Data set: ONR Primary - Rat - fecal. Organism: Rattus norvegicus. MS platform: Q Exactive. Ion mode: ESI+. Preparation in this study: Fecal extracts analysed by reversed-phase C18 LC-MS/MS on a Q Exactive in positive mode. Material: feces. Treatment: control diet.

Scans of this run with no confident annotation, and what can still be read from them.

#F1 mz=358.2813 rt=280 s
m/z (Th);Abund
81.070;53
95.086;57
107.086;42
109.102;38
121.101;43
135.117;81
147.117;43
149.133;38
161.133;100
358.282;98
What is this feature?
Low-mass fragments fit 161.133 C12H17+, 149.133 C11H17+, 147.117 C11H15+, 135.117 C10H15+, 121.101 C9H13+, 109.102 C8H13+, 107.086 C8H11+, 95.086 C7H11+, 81.070 C6H9+.

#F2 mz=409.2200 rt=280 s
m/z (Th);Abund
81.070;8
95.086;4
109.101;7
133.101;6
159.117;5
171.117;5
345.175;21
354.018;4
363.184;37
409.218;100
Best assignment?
Best ion formula, uncertain: C20H34NaO7+. This scan alone may not settle the call.

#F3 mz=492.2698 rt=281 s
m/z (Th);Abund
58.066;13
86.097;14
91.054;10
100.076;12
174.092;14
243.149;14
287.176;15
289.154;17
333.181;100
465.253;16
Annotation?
Best ion formula, uncertain: C25H38N3O7+.
Peaks: m/z 58.066 C3H8N+ | m/z 86.097 C5H12N+ | m/z 91.054 C7H7+ | m/z 100.076 C5H10NO+ | m/z 174.092 C11H12NO+ | m/z 243.149 C15H19N2O+ | m/z 287.176 C17H23N2O2+ | m/z 289.154 C16H21N2O3+ | m/z 333.181 C18H25N2O4+

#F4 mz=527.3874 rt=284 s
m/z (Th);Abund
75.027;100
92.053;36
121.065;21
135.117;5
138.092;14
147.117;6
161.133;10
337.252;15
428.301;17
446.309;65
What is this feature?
Best ion formula, uncertain: C29H55N2O4S+. Class: Steroids and steroid derivatives. This scan alone may not settle the call.
Peaks: m/z 75.027 C3H7S+ | m/z 92.053 C3H10NS+ | m/z 121.065 C8H9O+ | m/z 135.117 C10H15+ | m/z 138.092 C8H12NO+ | m/z 147.117 C11H15+ | m/z 161.133 C12H17+ | m/z 337.252 C16H37N2O3S+ | m/z 446.309 C27H44NO2S+

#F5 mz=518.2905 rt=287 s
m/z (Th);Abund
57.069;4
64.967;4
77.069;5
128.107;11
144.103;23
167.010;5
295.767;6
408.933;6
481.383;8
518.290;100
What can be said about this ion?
Best ion formula, uncertain: C27H45NNaO5S+. Another ion of the same compound would help confirm this.
Peaks: m/z 57.069 C4H9+ | m/z 128.107 C7H14NO+ | m/z 144.103 C7H14NO2+ | m/z 518.290 precursor

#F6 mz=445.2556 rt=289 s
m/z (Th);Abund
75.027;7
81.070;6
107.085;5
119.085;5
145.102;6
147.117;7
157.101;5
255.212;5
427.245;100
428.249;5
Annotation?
Ion C24H38NaO6+, likely [M+Na]+ of C24H38O6; structure open.
Peaks: m/z 81.070 C6H9+ | m/z 107.085 C8H11+ | m/z 119.085 C9H11+ | m/z 145.102 C11H13+ | m/z 147.117 C11H15+ | m/z 157.101 C12H13+ | m/z 255.212 C19H27+ | m/z 427.245 C24H36NaO5+

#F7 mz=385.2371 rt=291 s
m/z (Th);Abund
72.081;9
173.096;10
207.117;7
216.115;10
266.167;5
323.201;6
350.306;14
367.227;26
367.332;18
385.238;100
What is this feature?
Ion formula C24H33O4+; adduct and structure open. This scan alone may not settle the call.
Peaks: m/z 173.096 C12H13O+ | m/z 207.117 C16H15+ | m/z 216.115 C14H16O2+• | m/z 266.167 C19H22O+• | m/z 323.201 C22H27O2+ | m/z 367.227 C24H31O3+ | m/z 385.238 precursor

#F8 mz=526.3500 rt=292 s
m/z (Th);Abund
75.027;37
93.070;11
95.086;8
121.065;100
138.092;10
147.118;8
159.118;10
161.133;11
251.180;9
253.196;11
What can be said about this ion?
Low-mass fragments fit 159.118 C12H15+, 147.118 C11H15+, 138.092 C8H12NO+, 121.065 C8H9O+, 95.086 C7H11+, 93.070 C7H9+.

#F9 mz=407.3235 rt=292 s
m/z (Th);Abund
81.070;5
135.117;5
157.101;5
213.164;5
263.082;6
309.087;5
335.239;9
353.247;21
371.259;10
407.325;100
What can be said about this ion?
Ion formula C22H44N2NaO3+; adduct and structure open. Another ion of the same compound would help confirm this.

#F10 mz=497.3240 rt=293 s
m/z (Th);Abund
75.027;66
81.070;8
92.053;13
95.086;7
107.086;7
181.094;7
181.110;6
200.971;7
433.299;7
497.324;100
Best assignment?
Best ion formula, uncertain: C29H46NaO5+. Another ion of the same compound would help confirm this.

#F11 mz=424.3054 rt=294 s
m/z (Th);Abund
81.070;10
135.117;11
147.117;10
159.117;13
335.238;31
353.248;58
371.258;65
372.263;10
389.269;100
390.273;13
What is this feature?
[M+NH4]+ of C24H38O5; probably CC(CCC(=O)O)C1CCC2C3C(=O)C(O)C4CC(O)CCC4(C)C3CCC12C or a near isomer.
Peaks: m/z 81.070 C6H9+ | m/z 135.117 C10H15+ | m/z 147.117 C11H15+ | m/z 159.117 C12H15+ | m/z 335.238 C24H31O+ | m/z 353.248 C24H33O2+ | m/z 371.258 C24H35O3+ | m/z 389.269 C24H37O4+
Possible structures for C24H38O5 [M+NH4]+ (probability): CC(CCC(=O)O)C1CCC2C3C(=O)C(O)C4CC(O)CCC4(C)C3CCC12C: 11% | other: 89%

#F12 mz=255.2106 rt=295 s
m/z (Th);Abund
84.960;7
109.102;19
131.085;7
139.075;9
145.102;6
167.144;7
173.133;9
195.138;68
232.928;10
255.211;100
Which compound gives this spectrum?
Best ion formula, uncertain: C19H27+. This scan alone may not settle the call.

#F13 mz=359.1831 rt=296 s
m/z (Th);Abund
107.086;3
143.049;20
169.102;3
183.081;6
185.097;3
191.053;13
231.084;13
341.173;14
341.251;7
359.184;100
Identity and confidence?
Best ion formula, uncertain: C21H27O5+. This scan alone may not settle the call.

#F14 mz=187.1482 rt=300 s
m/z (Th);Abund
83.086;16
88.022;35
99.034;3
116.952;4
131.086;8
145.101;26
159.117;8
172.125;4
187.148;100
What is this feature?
Best ion formula, uncertain: C14H19+.
Peaks: m/z 83.086 C6H11+ | m/z 131.086 C10H11+ | m/z 145.101 C11H13+ | m/z 159.117 C12H15+ | m/z 172.125 C13H16+• | m/z 187.148 precursor

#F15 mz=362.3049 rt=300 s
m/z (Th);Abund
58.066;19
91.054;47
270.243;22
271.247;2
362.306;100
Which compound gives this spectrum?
[M]+ of C23H40NO2; probably C[N+](C)(CCCCCCCCCCCCCC(=O)O)Cc1ccccc1 or a near isomer. Class: Benzene and substituted derivatives.
Peaks: m/z 58.066 C3H8N+ | m/z 91.054 C7H7+ | m/z 270.243 C16H32NO2+ | m/z 362.306 precursor
Possible structures for C23H40NO2 [M]+ (probability): C[N+](C)(CCCCCCCCCCCCCC(=O)O)Cc1ccccc1: 77% | other: 23%
